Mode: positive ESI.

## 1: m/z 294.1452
120.0816 100 C8H10N+
103.0550 22 C8H7+
166.0867 22 C9H12NO2+
121.0854 12
131.0500 12 C9H7O+
167.0907 6
130.0522 5
107.0490 4 C7H7O+
115.9589 4
122.0844 4
91.0535 4
98.1007 4
100.0383 4
127.1297 3
149.0678 3
231.0937 3
102.0490 3
115.0575 3
116.1071 3
108.0564 3
128.1046 3
189.9970 3
What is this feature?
C14H20N3O4+; most likely C14H19N3O4 as [M+H]+. No structure assigned. Class: Carboxylic acids and derivatives. Estimated probability 0.76. It comes off at 6.5 min.
Structure candidates for C14H19N3O4 [M+H]+, most likely first: Phe-Gln, NC(=O)CCC(NC(=O)C(N)Cc1ccccc1)C(=O)O: 0.14 | NCC(=O)NCCC(=O)NC(Cc1ccccc1)C(=O)O: 0.07 | Ala-Gly-Phe, CC(N)C(=O)NCC(=O)NC(Cc1ccccc1)C(=O)O: 0.05 | other: 0.74

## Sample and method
Sample origin: Pseudomonas aeruginosa
Acquired on: maXis
Preparation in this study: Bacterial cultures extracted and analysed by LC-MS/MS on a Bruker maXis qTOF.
Sample: treatment: phenazine-1-carboxamide; strain: PAO1; genotype: wild type
Study: Paeruginosa PAO1 - PhzF2 metabolomics
MassIVE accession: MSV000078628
